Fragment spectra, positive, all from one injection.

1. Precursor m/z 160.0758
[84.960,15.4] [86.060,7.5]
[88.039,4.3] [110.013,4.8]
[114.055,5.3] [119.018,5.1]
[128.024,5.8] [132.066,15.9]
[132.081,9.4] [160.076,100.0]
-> Likely formula C10H9NO ([M+H]+, ion C10H10NO+). It comes off at 29 s.

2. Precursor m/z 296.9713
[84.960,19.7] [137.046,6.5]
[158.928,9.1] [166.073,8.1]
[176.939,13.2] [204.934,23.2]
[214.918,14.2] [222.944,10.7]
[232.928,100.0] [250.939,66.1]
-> Reads as inorganic or metal-containing ion. It comes off at 35 s.

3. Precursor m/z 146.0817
[72.081,23.5](C4H10N+) [84.045,60.9](C4H6NO+)
[84.081,30.0](C5H10N+) [86.956,9.6]
[86.964,8.5] [100.112,15.0]
[118.065,100.0] [130.050,52.4](C5H8NO3+)
[130.087,13.6] [146.082,10.7](C6H12NO3+ precursor)
-> Likely formula C6H11NO3 ([M+H]+, ion C6H12NO3+). It comes off at 71 s.

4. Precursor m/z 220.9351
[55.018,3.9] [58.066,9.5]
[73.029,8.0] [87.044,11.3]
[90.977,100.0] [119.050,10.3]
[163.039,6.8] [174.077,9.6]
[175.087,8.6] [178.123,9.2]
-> Not annotated. It comes off at 77 s.

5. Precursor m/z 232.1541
[56.965,11.4] [84.960,29.0]
[85.029,100.0](C4H5O2+) [130.050,8.7](C5H8NO3+)
[148.061,12.8](C5H10NO4+) [169.086,8.2](C9H13O3+)
[173.081,14.8](C8H13O4+) [205.075,24.5]
[208.956,9.0] [232.155,44.3](C11H22NO4+ precursor)
-> The ion is C11H22NO4+. This scan alone may not settle the call. It comes off at 92 s.

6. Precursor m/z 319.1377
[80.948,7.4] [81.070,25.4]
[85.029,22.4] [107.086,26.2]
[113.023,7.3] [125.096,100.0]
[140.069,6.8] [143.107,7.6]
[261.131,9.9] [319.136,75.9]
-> Low-mass fragments fit 143.107 C8H15O2+, 125.096 C8H13O+, 113.023 C5H5O3+, 107.086 C8H11+, 85.029 C4H5O2+, 81.070 C6H9+. It comes off at 97 s.

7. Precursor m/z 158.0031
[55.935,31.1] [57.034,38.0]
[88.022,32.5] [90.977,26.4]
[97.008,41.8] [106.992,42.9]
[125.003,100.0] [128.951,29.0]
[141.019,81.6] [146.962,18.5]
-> No confident match or formula. It comes off at 104 s.

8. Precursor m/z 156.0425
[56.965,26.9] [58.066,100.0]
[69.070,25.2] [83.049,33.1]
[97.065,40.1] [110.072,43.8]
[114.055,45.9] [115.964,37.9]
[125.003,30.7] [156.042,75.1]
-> Mass differences fit H3PO4 to 58.066. Low-mass fragments fit 83.049 C5H7O+, 58.066 C3H8N+. It comes off at 106 s.

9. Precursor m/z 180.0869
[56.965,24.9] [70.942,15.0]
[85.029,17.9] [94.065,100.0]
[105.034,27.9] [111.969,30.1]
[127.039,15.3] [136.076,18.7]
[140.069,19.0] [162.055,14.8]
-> Best ion formula, uncertain: C6H14NO5+. It comes off at 106 s.

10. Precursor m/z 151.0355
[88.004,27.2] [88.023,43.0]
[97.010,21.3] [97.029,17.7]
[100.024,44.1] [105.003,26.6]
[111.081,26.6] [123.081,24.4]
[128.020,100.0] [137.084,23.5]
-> Low-mass fragments fit 97.029 C5H5O2+. It comes off at 108 s.

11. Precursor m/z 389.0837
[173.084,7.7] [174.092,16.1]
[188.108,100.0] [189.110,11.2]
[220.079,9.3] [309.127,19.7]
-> Mass differences fit SO3 to 309.127. Candidate ion formulas, none certain: C15H21N2O6S2+, score 0.32. It comes off at 123 s.

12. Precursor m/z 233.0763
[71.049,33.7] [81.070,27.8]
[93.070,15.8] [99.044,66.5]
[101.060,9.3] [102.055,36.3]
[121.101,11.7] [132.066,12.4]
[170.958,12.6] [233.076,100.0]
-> Low-mass fragments fit 132.066 C5H10NO3+, 102.055 C4H8NO2+, 101.060 C5H9O2+, 99.044 C5H7O2+, 93.070 C7H9+, 81.070 C6H9+, 71.049 C4H7O+. Candidate ion formulas, none certain: C8H13N2O6+, score 0.10. It comes off at 163 s.

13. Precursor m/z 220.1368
[59.050,16.6](C3H7O+) [61.011,10.1](C2H5S+)
[83.086,9.7](C6H11+) [87.081,4.5](C5H11O+)
[90.977,100.0] [97.101,21.8](C7H13+)
[125.096,31.3](C8H13O+) [126.100,3.9]
[143.107,5.7](C8H15O2+) [203.111,37.5](C10H19O2S+)
-> The ion is C10H22NO2S+. It comes off at 168 s.

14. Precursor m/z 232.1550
[67.055,5.6](C5H7+) [95.086,7.2](C7H11+)
[109.101,10.7](C8H13+) [119.086,5.5](C9H11+)
[123.080,9.0](C8H11O+) [133.102,35.9](C10H13+)
[140.079,6.0] [151.076,21.1](C9H11O2+)
[151.112,19.6](C10H15O+) [215.128,100.0](C11H19O4+)
-> Best ion formula, uncertain: C11H22NO4+. It comes off at 180 s.

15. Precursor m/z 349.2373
[95.086,26.0](C7H11+) [97.065,33.3](C6H9O+)
[121.065,53.3](C8H9O+) [133.102,25.3](C10H13+)
[135.117,24.0](C10H15+) [173.133,24.4](C13H17+)
[269.190,33.8](C19H25O+) [295.206,32.7](C21H27O+)
[313.216,26.5](C21H29O2+) [349.237,100.0](C21H33O4+ precursor)
-> Tentatively 20beta-dihydrocorticosterone, CC12CCC(=O)C=C1CCC1C2C(O)CC2(C)C(C(O)CO)CCC12 (C21H32O4, [M+H]+). Class: Steroids and steroid derivatives. It comes off at 198 s.
Chance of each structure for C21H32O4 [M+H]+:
- 0.50 20beta-dihydrocorticosterone, CC12CCC(=O)C=C1CCC1C2C(O)CC2(C)C(C(O)CO)CCC12
- 0.05 CC12CCC3C(CCC4=CC(=O)CC(O)C43C)C1CCC2C(O)CO
- 0.45 something else

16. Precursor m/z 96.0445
[55.055,3.4] [56.050,41.4]
[67.055,2.8] [68.050,7.5](C4H6N+)
[69.045,15.0] [70.029,3.0](C3H4NO+)
[80.013,7.9](C4H2NO+) [96.044,100.0](C5H6NO+ precursor)
-> Likely formula C5H5NO ([M+H]+, ion C5H6NO+). It comes off at 214 s.
Chance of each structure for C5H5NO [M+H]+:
- 0.06 3-hydroxypyridine, Oc1cccnc1
- 0.04 4-Pyridinol, O=c1cc[nH]cc1
- 0.90 something else

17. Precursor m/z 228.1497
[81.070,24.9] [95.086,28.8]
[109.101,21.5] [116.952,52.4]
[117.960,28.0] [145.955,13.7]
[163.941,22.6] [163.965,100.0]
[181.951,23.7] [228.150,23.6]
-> Low-mass fragments fit 109.101 C8H13+, 95.086 C7H11+, 81.070 C6H9+. It comes off at 229 s.

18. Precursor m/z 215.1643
[69.070,33.6](C5H9+) [80.948,33.9]
[81.070,46.0](C6H9+) [83.086,41.1](C6H11+)
[95.086,100.0](C7H11+) [109.101,42.1](C8H13+)
[121.102,29.3](C9H13+) [151.148,44.4](C11H19+)
[161.133,32.5](C12H17+) [215.164,61.8](C12H23O3+ precursor)
-> Likely formula C12H22O3 ([M+H]+, ion C12H23O3+). It comes off at 242 s.

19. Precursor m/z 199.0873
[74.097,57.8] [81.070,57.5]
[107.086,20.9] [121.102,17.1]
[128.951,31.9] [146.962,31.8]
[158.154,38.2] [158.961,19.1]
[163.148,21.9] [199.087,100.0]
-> Best ion formula, uncertain: C12H11N2O+. This spectrum alone may not be enough to confirm it. It comes off at 251 s.

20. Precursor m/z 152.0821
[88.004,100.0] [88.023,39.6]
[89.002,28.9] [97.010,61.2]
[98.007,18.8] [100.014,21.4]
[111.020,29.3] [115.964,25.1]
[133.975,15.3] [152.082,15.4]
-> Best ion formula, uncertain: C7H10N3O+. This spectrum alone may not be enough to confirm it. Some main peaks are unassigned, so the spectrum may be mixed. It comes off at 264 s.

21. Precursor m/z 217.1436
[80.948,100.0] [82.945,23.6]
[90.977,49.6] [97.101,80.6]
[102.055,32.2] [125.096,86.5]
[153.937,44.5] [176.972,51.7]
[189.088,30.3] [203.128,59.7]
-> Likely formula C11H20O4 ([M+H]+, ion C11H21O4+). Some main peaks are unassigned, so the spectrum may be mixed. It comes off at 270 s.

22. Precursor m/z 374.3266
[57.070,3.4] [81.070,3.6]
[95.086,4.1](C7H11+) [255.232,100.0](C16H31O2+)
[256.236,19.4] [374.327,19.1](C21H44NO4+ precursor)
-> [M]+ of C21H44NO4; probably bis(2-hydroxyethyl)-methyl-(2-tetradecanoyloxyethyl)azanium, CCCCCCCCCCCCCC(=O)OCC[N+](C)(CCO)CCO or a near isomer. It comes off at 304 s.
Chance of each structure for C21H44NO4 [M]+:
- 0.73 bis(2-hydroxyethyl)-methyl-(2-tetradecanoyloxyethyl)azanium, CCCCCCCCCCCCCC(=O)OCC[N+](C)(CCO)CCO
- 0.27 something else

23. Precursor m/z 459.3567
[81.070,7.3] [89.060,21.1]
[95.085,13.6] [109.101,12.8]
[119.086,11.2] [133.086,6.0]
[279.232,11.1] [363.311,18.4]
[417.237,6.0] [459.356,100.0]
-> Low-mass fragments fit 133.086 C6H13O3+, 119.086 C9H11+, 109.101 C8H13+, 95.085 C7H11+, 89.060 C4H9O2+, 81.070 C6H9+. Commonly read as 133.086 (polyethylene glycol unit), 89.060 (polyethylene glycol unit), though other structures fit. It comes off at 312 s.

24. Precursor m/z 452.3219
[57.070,14.9](C4H9+ (piece *CCCC)) [89.060,100.0](C4H9O2+)
[107.071,21.8](C4H11O3+) [145.123,75.1](C8H17O2+ (piece *CCOCCOCCCC))
[155.071,90.8](C8H11O3+) [157.086,18.3](C8H13O3+)
[163.133,98.5](C8H19O3+ (piece *OCCOCCOCCCC)) [217.107,32.5](C10H17O5+)
[255.159,18.5] [317.196,44.8]
-> Likely Bis[2-(2-butoxyethoxy)ethyl] hexandioate, CCCCOCCOCCOC(=O)CCCCC(=O)OCCOCCOCCCC (C22H42O8, [M+NH4]+). It comes off at 313 s.
Chance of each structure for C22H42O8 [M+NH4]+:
- 0.70 Bis[2-(2-butoxyethoxy)ethyl] hexandioate, CCCCOCCOCCOC(=O)CCCCC(=O)OCCOCCOCCCC
- 0.03 bis[2-(2-butoxyethoxy)ethyl] 2-propylpropanedioate, CCCCOCCOCCOC(=O)C(CCC)C(=O)OCCOCCOCCCC
- 0.27 something else

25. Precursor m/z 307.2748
[57.070,10.7](C4H9+) [69.045,10.8](C3H5N2+)
[71.086,8.6](C5H11+) [81.070,8.9](C6H9+)
[85.101,5.6](C6H13+) [89.060,8.3]
[95.086,10.1](C7H11+) [109.101,7.9](C8H13+)
[151.097,7.6] [307.275,100.0](C19H35N2O+ precursor)
-> Best ion formula, uncertain: C19H35N2O+. It comes off at 315 s.

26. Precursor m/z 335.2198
[57.070,40.8](C4H9+) [71.086,35.2](C5H11+)
[81.070,14.0](C6H9+) [85.101,21.9](C6H13+)
[89.060,32.6] [95.086,22.2](C7H11+)
[133.086,13.0] [151.097,53.8](C6H15O4+)
[249.183,18.1](C14H26NaO2+) [335.220,100.0](C18H32NaO4+ precursor)
-> Likely formula C18H32O4 ([M+Na]+, ion C18H32NaO4+). This scan alone may not settle the call. It comes off at 322 s.

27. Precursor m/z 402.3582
[283.263,100.0](C18H35O2+) [284.267,21.8]
[402.358,21.6](C23H48NO4+ precursor)
-> Tentatively 2-hexadecanoyloxyethyl-bis(2-hydroxyethyl)-methylazanium, CCCCCCCCCCCCCCCC(=O)OCC[N+](C)(CCO)CCO or a related isomer (C23H48NO4, [M]+). It comes off at 322 s.
Chance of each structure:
- 0.70 2-hexadecanoyloxyethyl-bis(2-hydroxyethyl)-methylazanium, CCCCCCCCCCCCCCCC(=O)OCC[N+](C)(CCO)CCO as [M]+
- 0.05 2-[2-[2-(methylamino)ethoxy]ethoxy]ethyl hexadecanoate, CCCCCCCCCCCCCCCC(=O)OCCOCCOCCNC as [M+H]+
- 0.25 something else

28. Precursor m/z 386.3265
[69.070,20.3](C5H9+) [81.070,28.9](C6H9+)
[83.086,22.5](C6H11+) [95.086,35.2](C7H11+)
[97.101,21.4](C7H13+) [100.112,29.1]
[109.101,22.0](C8H13+) [333.279,20.2](C22H37O2+)
[345.238,100.0] [351.290,23.6](C22H39O3+)
-> The ion is C22H44NO4+. This scan alone may not settle the call. It comes off at 323 s.

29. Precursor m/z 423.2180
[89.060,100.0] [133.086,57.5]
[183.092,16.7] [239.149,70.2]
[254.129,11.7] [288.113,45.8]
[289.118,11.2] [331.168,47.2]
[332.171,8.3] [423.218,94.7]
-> Low-mass fragments fit 133.086 C6H13O3+, 89.060 C4H9O2+. Commonly read as 133.086 (polyethylene glycol unit), 89.060 (polyethylene glycol unit), though other structures fit. It comes off at 326 s.

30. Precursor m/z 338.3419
[57.070,37.5](C4H9+) [69.070,68.3](C5H9+)
[71.086,34.5](C5H11+) [81.070,46.5](C6H9+)
[83.086,47.0](C6H11+) [93.037,91.3]
[95.086,51.0](C7H11+) [97.101,49.4](C7H13+)
[109.101,44.8](C8H13+) [338.342,100.0](C22H44NO+ precursor)
-> The ion is C22H44NO+. It comes off at 326 s.

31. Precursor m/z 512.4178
[57.070,23.2](C4H9+) [71.086,16.7](C5H11+)
[83.086,6.5](C6H11+) [85.101,16.1](C6H13+)
[89.060,100.0](C4H9O2+) [97.101,5.7](C7H13+)
[133.086,52.4](C6H13O3+) [177.113,15.9](C8H17O4+)
[283.264,7.7] [327.202,6.7](C14H31O8+)
-> Tentatively Dodecylheptaglycol, CCCCCCCCCCCCOCCOCCOCCOCCOCCOCCOCCO or a related isomer (C26H54O8, [M+NH4]+). Class: Organooxygen compounds. It comes off at 328 s.
Chance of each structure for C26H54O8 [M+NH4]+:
- 0.53 Dodecylheptaglycol, CCCCCCCCCCCCOCCOCCOCCOCCOCCOCCOCCO
- 0.47 something else

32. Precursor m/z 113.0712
[55.018,12.4](C3H3O+) [59.061,65.1](C2H7N2+)
[68.050,12.3](C4H6N+) [70.065,18.2](C4H8N+)
[72.045,15.4](C3H6NO+) [72.081,26.1]
[86.060,10.0](C4H8NO+) [96.045,10.4](C5H6NO+)
[96.081,26.8] [113.071,100.0](C5H9N2O+ precursor)
-> Likely formula C5H8N2O ([M+H]+, ion C5H9N2O+). It comes off at 333 s.
Chance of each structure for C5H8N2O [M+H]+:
- 0.18 2-methyl-4,5-dihydro-1H-pyrimidin-6-one, CC1=NCCC(=O)N1
- 0.04 N-(1-aminoethylidene)prop-2-enamide, C=CC(=O)N=C(C)N
- 0.04 6-Methyl-2,3,4,5-tetrahydropyridazin-3-one, CC1=NNC(=O)CC1
- 0.74 something else

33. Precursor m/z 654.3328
[57.070,100.0](C4H9+) [83.049,46.8](C5H7O+)
[147.117,64.2](C11H15+) [239.047,30.5](C11H12O4P+)
[337.024,83.3](C11H15O8P2+) [393.087,30.1](C15H23O8P2+)
[525.182,35.1](C25H35O8P2+) [581.243,81.0](C29H43O8P2+)
[637.305,49.8](C33H51O8P2+) [638.308,24.4]
-> Best ion formula, uncertain: C33H54NO8P2+. It comes off at 338 s.
Chance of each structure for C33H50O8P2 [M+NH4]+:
- 0.51 CC(C)(C)c1ccc(OP2(=O)OCC3(CO2)COP(=O)(Oc2ccc(C(C)(C)C)cc2C(C)(C)C)OC3)c(C(C)(C)C)c1
- 0.49 something else

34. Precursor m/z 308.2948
[55.055,16.6](C4H7+) [69.070,27.7](C5H9+)
[72.045,58.5](C3H6NO+) [81.070,30.7](C6H9+)
[83.086,33.5](C6H11+) [95.086,32.8](C7H11+)
[97.101,15.1](C7H13+) [109.101,19.6](C8H13+)
[228.232,49.4](C14H30NO+) [308.295,100.0](C20H38NO+ precursor)
-> Tentatively the lipid FA 18:2 amide of dimethylamine (C20H37NO, [M+H]+). It comes off at 346 s.

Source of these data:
Species: Mus musculus
Acquired on: Q Exactive
Sample metadata: material: blood plasma; time: 10 weeks
Title: 2018 Mouse intermittent hypoxia (IH) - Blood plasma
